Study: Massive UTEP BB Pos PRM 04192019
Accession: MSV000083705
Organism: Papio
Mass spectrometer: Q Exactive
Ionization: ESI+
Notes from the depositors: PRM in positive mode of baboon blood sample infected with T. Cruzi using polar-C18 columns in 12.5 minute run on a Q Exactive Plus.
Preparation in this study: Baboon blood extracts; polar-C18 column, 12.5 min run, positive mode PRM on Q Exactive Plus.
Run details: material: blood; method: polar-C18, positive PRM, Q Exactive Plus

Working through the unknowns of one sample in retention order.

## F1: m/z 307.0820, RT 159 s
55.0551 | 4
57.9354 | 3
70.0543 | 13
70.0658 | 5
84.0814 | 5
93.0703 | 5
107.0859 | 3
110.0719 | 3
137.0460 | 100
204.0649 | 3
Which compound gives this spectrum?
Tentative formulas, best first: C16H11N4O3+ (82% of fragment height).

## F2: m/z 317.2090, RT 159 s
70.0660 | 9 "C4H8N+"
84.0814 | 100 "C5H10N+"
84.9603 | 7
110.0716 | 38
130.0867 | 10 "C6H12NO2+"
156.0773 | 7
281.8604 | 23
293.8609 | 29
299.1984 | 8 "C15H27N2O4+ (H2O lost)"
317.2078 | 49 "C15H29N2O5+ precursor"
Which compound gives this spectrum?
Ion formula probably C15H29N2O5+. A better scan would help confirm this. Confidence 0.75.
Possible structures for C15H28N2O5 [M+H]+ (probability): 9-[[(5S)-5-amino-5-carboxypentyl]amino]-9-oxononanoic acid, NC(CCCCNC(=O)CCCCCCCC(=O)O)C(=O)O: 0.22; 9-[[(1S)-5-amino-1-carboxypentyl]amino]-9-oxononanoic acid, NCCCCC(NC(=O)CCCCCCCC(=O)O)C(=O)O (in silico): 0.05; none of these: 0.73

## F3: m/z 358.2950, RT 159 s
69.0706 | 10 "C5H9+"
70.0658 | 100 "C4H8N+"
84.0449 | 12 "C4H6NO+"
84.0814 | 12 "C5H10N+"
110.0719 | 10
116.0712 | 12 "C5H10NO2+"
225.1422 | 16
277.1742 | 14
295.1852 | 10
323.1595 | 32
Which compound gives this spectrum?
Ion formula probably C20H40NO4+. Confidence 0.79.

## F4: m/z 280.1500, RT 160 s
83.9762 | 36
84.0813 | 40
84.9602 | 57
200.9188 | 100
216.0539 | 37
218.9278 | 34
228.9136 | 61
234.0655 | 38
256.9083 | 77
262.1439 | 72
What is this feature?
Reads as inorganic or metal-containing ion. A better scan would help confirm this. Confidence 0.78.

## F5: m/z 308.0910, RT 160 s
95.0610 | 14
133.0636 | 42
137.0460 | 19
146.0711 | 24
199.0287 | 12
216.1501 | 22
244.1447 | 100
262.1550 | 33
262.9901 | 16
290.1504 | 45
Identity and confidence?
Small ions: 95.0610 C5H7N2+.

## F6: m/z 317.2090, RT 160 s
70.0658 | 20 "C4H8N+"
84.0814 | 100 "C5H10N+"
84.9601 | 6
110.0715 | 21
120.0811 | 6 "C8H10N+"
129.1022 | 18 "C6H13N2O+"
130.0861 | 18 "C6H12NO2+"
281.8605 | 17
293.8596 | 19
317.2072 | 48 "C15H29N2O5+ precursor"
Identity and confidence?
Ion formula probably C15H29N2O5+. A better scan would help confirm this. Confidence 0.77.
Possible structures for C15H28N2O5 [M+H]+ (probability): 9-[[(5S)-5-amino-5-carboxypentyl]amino]-9-oxononanoic acid, NC(CCCCNC(=O)CCCCCCCC(=O)O)C(=O)O: 0.25; 9-[[(1S)-5-amino-1-carboxypentyl]amino]-9-oxononanoic acid, NCCCCC(NC(=O)CCCCCCCC(=O)O)C(=O)O (in silico): 0.06; none of these: 0.69

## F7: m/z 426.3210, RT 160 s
70.0659 | 8
83.0609 | 7
84.0813 | 8
95.0608 | 29
110.0718 | 100
111.0754 | 7
156.0767 | 31
291.2180 | 6 "C15H31O5+"
298.0443 | 6
385.3299 | 7
Identity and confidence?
[M+NH4]+ of C24H40O5; best candidate, uncertain: cholic acid, CC(CCC(=O)O)C1CCC2C3C(O)CC4CC(O)CCC4(C)C3CC(O)C12C. A better scan would help confirm this. Confidence 0.60.
Possible structures for C24H40O5 [M+NH4]+ (probability): cholic acid, CC(CCC(=O)O)C1CCC2C3C(O)CC4CC(O)CCC4(C)C3CC(O)C12C: 0.60; none of these: 0.40

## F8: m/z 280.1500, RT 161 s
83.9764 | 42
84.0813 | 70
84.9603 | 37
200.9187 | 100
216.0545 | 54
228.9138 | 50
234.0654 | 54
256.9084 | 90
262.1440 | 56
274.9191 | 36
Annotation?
Small ions: 84.0813 C5H10N+. Possible markers: 84.0813 (lysine or pipecolate immonium).

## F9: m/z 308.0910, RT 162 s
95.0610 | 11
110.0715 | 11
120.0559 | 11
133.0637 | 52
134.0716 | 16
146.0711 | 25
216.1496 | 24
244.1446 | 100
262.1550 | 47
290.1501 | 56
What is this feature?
Small ions: 95.0610 C5H7N2+.

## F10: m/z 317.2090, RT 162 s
55.0551 | 7 "C4H7+"
70.0659 | 29 "C4H8N+"
84.0814 | 100 "C5H10N+"
95.0608 | 7 "C5H7N2+"
110.0717 | 26
120.0812 | 7 "C8H10N+"
129.1024 | 13 "C6H13N2O+"
281.8610 | 22
293.8606 | 25
317.2072 | 36 "C15H29N2O5+ precursor"
Annotation?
Ion formula probably C15H29N2O5+. A better scan would help confirm this. Confidence 0.77.
Possible structures for C15H28N2O5 [M+H]+ (probability): 9-[[(5S)-5-amino-5-carboxypentyl]amino]-9-oxononanoic acid, NC(CCCCNC(=O)CCCCCCCC(=O)O)C(=O)O: 0.25; 9-[[(1S)-5-amino-1-carboxypentyl]amino]-9-oxononanoic acid, NCCCCC(NC(=O)CCCCCCCC(=O)O)C(=O)O (in silico): 0.06; none of these: 0.69

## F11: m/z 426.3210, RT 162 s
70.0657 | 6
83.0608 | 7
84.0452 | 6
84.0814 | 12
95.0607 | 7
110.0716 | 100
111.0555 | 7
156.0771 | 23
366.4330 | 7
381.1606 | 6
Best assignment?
[M+NH4]+ of C24H40O5; best candidate, uncertain: cholic acid, CC(CCC(=O)O)C1CCC2C3C(O)CC4CC(O)CCC4(C)C3CC(O)C12C. A better scan would help confirm this. Confidence 0.60.
Possible structures for C24H40O5 [M+NH4]+ (probability): cholic acid, CC(CCC(=O)O)C1CCC2C3C(O)CC4CC(O)CCC4(C)C3CC(O)C12C: 0.60; none of these: 0.40

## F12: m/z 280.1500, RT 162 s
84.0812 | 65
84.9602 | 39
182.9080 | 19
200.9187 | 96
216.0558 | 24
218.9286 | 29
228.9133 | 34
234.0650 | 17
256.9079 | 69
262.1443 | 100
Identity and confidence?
Reads as inorganic or metal-containing ion. A better scan would help confirm this. Confidence 0.78.

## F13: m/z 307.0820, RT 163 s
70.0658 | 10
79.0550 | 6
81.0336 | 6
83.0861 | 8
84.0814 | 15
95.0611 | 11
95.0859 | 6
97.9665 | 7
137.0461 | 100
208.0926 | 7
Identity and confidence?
Small ions: 95.0859 C7H11+, 95.0611 C5H7N2+, 84.0814 C5H10N+, 83.0861 C6H11+, 79.0550 C6H7+, 70.0658 C4H8N+. Tentative formulas, best first: C16H11N4O3+ (82% of fragment height).

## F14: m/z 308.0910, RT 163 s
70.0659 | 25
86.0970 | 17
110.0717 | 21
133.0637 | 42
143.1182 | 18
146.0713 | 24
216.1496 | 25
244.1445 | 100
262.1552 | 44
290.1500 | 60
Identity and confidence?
Small ions: 86.0970 C5H12N+, 70.0659 C4H8N+. Possible markers: 86.0970 (leucine or isoleucine immonium), 70.0659 (proline immonium).

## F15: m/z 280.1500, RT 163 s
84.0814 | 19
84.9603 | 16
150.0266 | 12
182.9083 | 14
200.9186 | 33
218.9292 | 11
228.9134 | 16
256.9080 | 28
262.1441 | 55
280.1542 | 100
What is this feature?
Reads as inorganic or metal-containing ion. A better scan would help confirm this. Confidence 0.78.
